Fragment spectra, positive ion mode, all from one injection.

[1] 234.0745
[128.0474] 7
[142.0634] 17
[146.0601] 3
[146.0942] 3
[156.0429] 8 (C10H6NO+ (loss of C2H6O3))
[160.0385] 8 (C9H6NO2+ (loss of C3H6O2))
[160.0754] 4 (C10H10NO+ (loss of C2H2O3))
[162.0558] 5
[166.0619] 3
[170.0582] 9
[172.0523] 3
[174.0542] 20 (C10H8NO2+ (loss of C2H4O2))
[175.0563] 4
[178.0456] 6
[187.0699] 5
[188.0689] 67 (C11H10NO2+ (loss of CH2O2))
[189.0721] 8
[200.0466] 3
[215.0679] 4
[216.0638] 100 (C12H10NO3+ (loss of H2O))
[217.0685] 6
[234.0732] 10 (precursor)
Interpretation: Tentative composition C12H12NO4+. The call may need more than this one scan. (p = 0.80). It comes off at 0.7 min.

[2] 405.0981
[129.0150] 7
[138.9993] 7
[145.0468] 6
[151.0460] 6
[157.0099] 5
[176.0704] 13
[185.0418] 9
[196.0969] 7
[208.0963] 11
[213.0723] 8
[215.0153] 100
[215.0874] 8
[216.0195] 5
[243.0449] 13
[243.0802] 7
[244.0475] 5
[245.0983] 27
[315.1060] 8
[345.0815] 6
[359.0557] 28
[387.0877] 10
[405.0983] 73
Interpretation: Precursor loses C2H6O to 359.0557, C6H10O5 to 243.0449. It comes off at 0.6 min.

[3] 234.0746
[128.0499] 5
[142.0641] 16 (C10H8N+ (loss of C2H4O4))
[143.0676] 3
[146.0575] 5
[156.0436] 10 (C10H6NO+ (loss of C2H6O3))
[159.0752] 3
[160.0372] 8
[160.0743] 4 (C10H10NO+ (loss of C2H2O3))
[164.0712] 3
[166.0582] 2
[170.0589] 6 (C11H8NO+ (loss of CH2O2 + H2O))
[172.0522] 3
[174.0541] 22 (C10H8NO2+ (loss of C2H4O2))
[178.0481] 5 (C9H8NO3+ (loss of C3H4O))
[187.0710] 5
[188.0688] 79 (C11H10NO2+ (loss of CH2O2))
[189.0725] 8
[200.0445] 4
[215.0648] 3
[216.0641] 100 (C12H10NO3+ (loss of H2O))
[217.0662] 10
[234.0746] 10 (precursor)
Interpretation: Tentative composition C12H12NO4+. The call may need more than this one scan. (p = 0.80). It comes off at 0.7 min.

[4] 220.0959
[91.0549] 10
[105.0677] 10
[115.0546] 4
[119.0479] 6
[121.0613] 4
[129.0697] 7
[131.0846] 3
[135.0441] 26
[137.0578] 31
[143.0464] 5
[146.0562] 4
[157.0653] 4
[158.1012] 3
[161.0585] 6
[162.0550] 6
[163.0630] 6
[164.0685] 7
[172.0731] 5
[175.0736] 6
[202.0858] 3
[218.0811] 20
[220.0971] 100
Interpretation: Composition C12H14NO3+; not identified further. It comes off at 2.1 min.

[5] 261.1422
[69.0711] 5
[84.0438] 59 (C4H6NO+)
[86.0957] 44 (C5H12N+)
[87.0972] 5
[91.0529] 4
[111.0054] 5
[130.0485] 18 (C5H8NO3+)
[132.1002] 12
[138.9988] 9
[142.0530] 4
[152.1064] 4
[156.0667] 6
[170.1172] 13 (C9H16NO2+ (loss of C2H5NO3))
[174.0559] 4
[174.0943] 4
[176.1095] 4
[198.1120] 25 (C10H16NO3+ (loss of CH5NO2))
[202.0853] 100
[203.0881] 14
[243.1169] 4
[244.1181] 8 (C11H18NO5+ (loss of NH3))
[259.1045] 4
Interpretation: Composition C11H21N2O5+; not identified further. Likely class: Carboxylic acids and derivatives. A better scan would help confirm this. (p = 0.98). It comes off at 1.0 min.

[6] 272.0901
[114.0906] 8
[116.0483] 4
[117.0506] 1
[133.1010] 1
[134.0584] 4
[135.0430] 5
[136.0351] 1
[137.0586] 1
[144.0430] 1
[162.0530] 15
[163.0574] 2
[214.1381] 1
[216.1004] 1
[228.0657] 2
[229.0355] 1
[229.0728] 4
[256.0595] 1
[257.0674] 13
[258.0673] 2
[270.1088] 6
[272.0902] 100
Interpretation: Ion C15H14NO4+, likely [M+H]+ of C15H13NO4; structure open. It comes off at 1.5 min.

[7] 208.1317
[79.0539] 23 (C6H7+)
[103.0535] 100 (C8H7+)
[105.0444] 5
[105.0688] 8 (C8H9+)
[107.0486] 41 (C7H7O+)
[111.0053] 7
[117.0696] 5 (C9H9+ (loss of C3H9NO2))
[121.0661] 8
[123.0396] 5
[129.0179] 5
[131.0476] 40 (C9H7O+ (loss of C3H11NO))
[137.0560] 5
[138.9997] 9
[145.0632] 8 (C10H9O+ (loss of C2H9NO))
[145.0988] 7
[146.0949] 5 (C10H12N+ (loss of C2H6O2))
[149.0615] 11
[162.0524] 21
[173.0934] 7
[191.0929] 12
[206.1160] 11
[208.1304] 27 (precursor)
Interpretation: Tentative composition C12H18NO2+. The call may need more than this one scan. (p = 0.67). It comes off at 0.7 min.

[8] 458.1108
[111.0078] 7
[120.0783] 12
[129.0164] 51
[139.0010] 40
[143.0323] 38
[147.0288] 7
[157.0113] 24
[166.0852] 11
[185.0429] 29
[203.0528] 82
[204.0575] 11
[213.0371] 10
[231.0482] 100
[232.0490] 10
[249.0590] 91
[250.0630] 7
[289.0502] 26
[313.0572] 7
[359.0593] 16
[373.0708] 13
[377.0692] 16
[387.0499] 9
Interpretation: Low-mass fragments fit 111.0078 C5H3O3+. It comes off at 0.6 min.

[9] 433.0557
[111.0433] 3
[129.0152] 3
[157.0238] 4
[157.0468] 4 (C5H10NaO4+)
[165.0891] 6
[173.0095] 3
[201.0366] 6 (C6H10NaO6+)
[203.0198] 3
[210.0726] 3
[212.0881] 11
[213.0731] 10 (C8H14NaO5+)
[213.1187] 6
[215.0139] 10
[215.0465] 4
[243.0458] 100 (C8H12NaO7+)
[244.0567] 4
[259.0396] 20
[343.0616] 6 (C12H16NaO10+ (loss of C2H2O4))
[373.0431] 5
[387.0524] 6 (C13H16NaO12+ (loss of CH2O2))
[415.0517] 3
[433.0538] 19 (precursor)
Interpretation: Tentative composition C14H18NaO14+. This ion alone may not settle the call. (p = 0.63). It comes off at 0.8 min.

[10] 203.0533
[68.9973] 20 (C3HO2+)
[111.0062] 100 (C5H3O3+ (loss of C3H8O3))
[112.0095] 4
[129.0165] 5
[139.0012] 79
[140.0043] 3
[157.0115] 4
Interpretation: Tentative composition C8H11O6+. This ion alone may not settle the call. (p = 0.83). It comes off at 0.8 min.

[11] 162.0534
[68.9978] 1
[79.0547] 2 (C6H7+ (loss of C3HNO2))
[89.0384] 7 (C7H5+ (loss of C2H3NO2))
[103.0528] 2 (C8H7+ (loss of CHNO2))
[106.0648] 8 (C7H8N+ (loss of C2O2))
[107.0483] 3 (C7H7O+ (loss of C2HNO))
[107.0691] 1
[115.0538] 1
[116.0484] 30 (C8H6N+ (loss of CH2O2))
[117.0553] 8
[118.0619] 2
[120.0812] 3
[130.0637] 3
[132.0463] 1
[132.0818] 2
[133.0500] 10
[134.0586] 34 (C8H8NO+ (loss of CO))
[135.0424] 2
[135.0589] 2
[143.0576] 1
[144.0489] 4
[162.0536] 100 (precursor)
Interpretation: Ion C9H8NO2+, likely [M+H]+ of C9H7NO2; structure open. (p = 0.88). It comes off at 0.5 min.
Possible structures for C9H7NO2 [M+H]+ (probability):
Jineol, Oc1cnc2c(O)cccc2c1: 9%
1H-indol-4-yl formate, O=COc1cccc2[nH]ccc12: 3%
not listed: 88%

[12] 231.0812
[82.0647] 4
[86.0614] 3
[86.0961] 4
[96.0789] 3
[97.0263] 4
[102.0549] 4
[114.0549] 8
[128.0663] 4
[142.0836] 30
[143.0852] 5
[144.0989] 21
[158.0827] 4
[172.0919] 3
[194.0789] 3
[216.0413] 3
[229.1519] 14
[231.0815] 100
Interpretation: Low-mass fragments fit 114.0549 C5H8NO2+, 102.0549 C4H8NO2+, 86.0961 C5H12N+, 82.0647 C5H8N+. It comes off at 0.4 min.

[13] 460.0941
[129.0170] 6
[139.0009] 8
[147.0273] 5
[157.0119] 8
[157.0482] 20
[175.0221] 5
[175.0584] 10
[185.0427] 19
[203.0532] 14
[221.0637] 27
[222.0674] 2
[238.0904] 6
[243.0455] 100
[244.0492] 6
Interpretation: Tentative formulas, best first: C13H23N3O13P+ 0.09. It comes off at 0.9 min.

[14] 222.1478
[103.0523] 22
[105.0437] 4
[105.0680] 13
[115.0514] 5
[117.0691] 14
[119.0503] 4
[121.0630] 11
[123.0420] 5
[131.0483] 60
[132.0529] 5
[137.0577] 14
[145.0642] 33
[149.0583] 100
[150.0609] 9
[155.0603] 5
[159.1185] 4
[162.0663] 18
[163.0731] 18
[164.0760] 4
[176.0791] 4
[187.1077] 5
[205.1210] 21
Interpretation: Tentative formulas, best first: C13H20NO2+ 0.67. The first would be C13H19NO2 as [M+H]+. Under C13H20NO2+: peaks explained: 205.1210 C13H17O2+, 149.0583 C9H9O2+, 145.0642 C10H9O+, 117.0691 C9H9+. Precursor loses NH3 to 205.1210, C3H9N to 163.0731. It comes off at 1.8 min.

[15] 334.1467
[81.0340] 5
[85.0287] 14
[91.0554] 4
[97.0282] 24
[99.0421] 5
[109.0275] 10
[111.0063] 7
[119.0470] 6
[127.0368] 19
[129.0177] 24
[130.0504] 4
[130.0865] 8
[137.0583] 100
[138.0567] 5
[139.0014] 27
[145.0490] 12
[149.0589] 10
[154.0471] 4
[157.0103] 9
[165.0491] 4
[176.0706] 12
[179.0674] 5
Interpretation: Tentative formulas, best first: C12H25NNaO8+ 0.11. Low-mass fragments fit 111.0063 C5H3O3+, 97.0282 C5H5O2+, 85.0287 C4H5O2+. It comes off at 0.7 min.

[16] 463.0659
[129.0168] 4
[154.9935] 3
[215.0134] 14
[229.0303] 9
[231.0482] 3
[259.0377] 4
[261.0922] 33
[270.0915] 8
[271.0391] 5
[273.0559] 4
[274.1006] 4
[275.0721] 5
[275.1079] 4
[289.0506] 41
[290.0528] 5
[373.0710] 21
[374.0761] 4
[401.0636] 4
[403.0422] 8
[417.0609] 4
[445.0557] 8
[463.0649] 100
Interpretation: Tentative formulas, best first: C19H20NaO10S+ 0.86. The first would be C19H20O10S as [M+Na]+. Under C19H20NaO10S+: assigned ions: 445.0557 C19H18NaO9S+, 417.0609 C18H18NaO8S+, 403.0422 C17H16NaO8S+, 401.0636 C18H18NaO7S+, 231.0482 C9H11O7+, 215.0134 C10H8NaO2S+, 129.0168 C5H5O4+. Precursor loses H2O to 445.0557, CH2O2 to 417.0609. It comes off at 0.5 min.

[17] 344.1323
[85.0275] 4 (C4H5O2+)
[97.0276] 4 (C5H5O2+)
[109.0271] 3
[119.0490] 22 (C8H7O+)
[120.0500] 3
[127.0380] 3
[129.1019] 9
[145.0507] 3
[147.0431] 100 (C9H7O2+)
[148.0472] 11
[149.0244] 3
[163.0365] 3
[165.0530] 17 (C9H9O3+)
[178.0506] 3
[342.0847] 3
Interpretation: [M+NH4]+ of C15H18O8; a weak lead is Coumaroyl Hexoside, O=C(C=Cc1ccc(O)cc1)OC1OC(CO)C(O)C(O)C1O or something close to it. Likely class: Cinnamic acids and derivatives. (p = 0.56). It comes off at 1.8 min.
Possible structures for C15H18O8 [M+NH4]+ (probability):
Coumaroyl Hexoside, O=C(C=Cc1ccc(O)cc1)OC1OC(CO)C(O)C(O)C1O: 56%
O=C(C=Cc1ccccc1O)OC1OC(CO)C(O)C(O)C1O: 5%
O=C(C=Cc1ccc(O)cc1)OCC1OC(O)C(O)C(O)C1O: 4%
O=C(O)C=Cc1ccc(OC2OC(CO)C(O)C(O)C2O)cc1: 4%
not listed: 31%

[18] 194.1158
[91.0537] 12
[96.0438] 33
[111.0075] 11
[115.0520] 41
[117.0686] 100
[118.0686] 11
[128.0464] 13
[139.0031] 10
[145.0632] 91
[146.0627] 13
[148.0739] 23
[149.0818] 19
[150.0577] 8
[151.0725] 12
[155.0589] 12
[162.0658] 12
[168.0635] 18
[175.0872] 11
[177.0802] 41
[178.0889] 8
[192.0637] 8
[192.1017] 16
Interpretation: Ion C11H16NO2+, likely [M+H]+ of C11H15NO2; structure open. It comes off at 0.6 min.

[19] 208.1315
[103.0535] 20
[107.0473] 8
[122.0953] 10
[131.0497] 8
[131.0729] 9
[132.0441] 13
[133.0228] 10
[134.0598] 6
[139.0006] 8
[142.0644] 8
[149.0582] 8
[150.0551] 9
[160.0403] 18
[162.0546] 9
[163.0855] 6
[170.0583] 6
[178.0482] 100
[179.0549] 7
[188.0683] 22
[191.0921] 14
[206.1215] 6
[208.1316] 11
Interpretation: Low-mass fragments fit 122.0953 C8H12N+, 103.0535 C8H7+. It comes off at 0.8 min.

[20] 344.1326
[85.0277] 11 (C4H5O2+)
[119.0485] 35 (C8H7O+)
[120.0509] 7
[127.0361] 5
[129.1023] 14
[145.0469] 5
[147.0434] 100 (C9H7O2+)
[148.0511] 6
[151.0390] 5 (C8H7O3+)
[157.0974] 5
[163.0392] 6 (C9H7O3+)
[165.0548] 15 (C9H9O3+)
[178.0518] 5
[189.1207] 5
Interpretation: [M+NH4]+ of C15H18O8; a weak lead is Coumaroyl Hexoside, O=C(C=Cc1ccc(O)cc1)OC1OC(CO)C(O)C(O)C1O or something close to it. Likely class: Cinnamic acids and derivatives. (p = 0.55). It comes off at 1.8 min.
Possible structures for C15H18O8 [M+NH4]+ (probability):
Coumaroyl Hexoside, O=C(C=Cc1ccc(O)cc1)OC1OC(CO)C(O)C(O)C1O: 55%
O=C(C=Cc1ccccc1O)OC1OC(CO)C(O)C(O)C1O: 5%
O=C(C=Cc1ccc(O)cc1)OCC1OC(O)C(O)C(O)C1O: 4%
O=C(O)C=Cc1ccc(OC2OC(CO)C(O)C(O)C2O)cc1: 4%
not listed: 32%

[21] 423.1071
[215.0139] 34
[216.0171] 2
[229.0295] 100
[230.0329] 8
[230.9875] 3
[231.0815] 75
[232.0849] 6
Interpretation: Tentative formulas, best first: C18H24NaO8S+ 0.55. The first would be C18H24O8S as [M+Na]+. It comes off at 0.4 min.

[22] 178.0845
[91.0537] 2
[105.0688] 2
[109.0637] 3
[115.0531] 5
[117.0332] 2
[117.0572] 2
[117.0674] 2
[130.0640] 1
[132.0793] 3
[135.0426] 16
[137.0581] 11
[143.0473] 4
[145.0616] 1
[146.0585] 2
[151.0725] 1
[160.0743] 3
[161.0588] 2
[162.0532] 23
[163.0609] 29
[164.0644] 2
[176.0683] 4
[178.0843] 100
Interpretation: Precursor loses H2O to 160.0743, H2O + NH3 to 143.0473, CH2O2 to 132.0793. Low-mass fragments fit 132.0793 C9H10N+, 115.0531 C9H7+, 105.0688 C8H9+, 91.0537 C7H7+. It comes off at 0.5 min.

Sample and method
Source given for the study: food metagenome
Acquired on: maXis
Study design: Untargeted metabolomics of diverse complex food samples, including condiments, sauces, spices and sweeteners, extracted with ethanol. The study is a survey of food chemistry with no designed group comparison.
Preparation in this study: Standard ethanol extraction; C18 reversed-phase UHPLC on a Bruker maXis Impact, positive-mode LC-MS/MS.
Extract: ethanol
Method: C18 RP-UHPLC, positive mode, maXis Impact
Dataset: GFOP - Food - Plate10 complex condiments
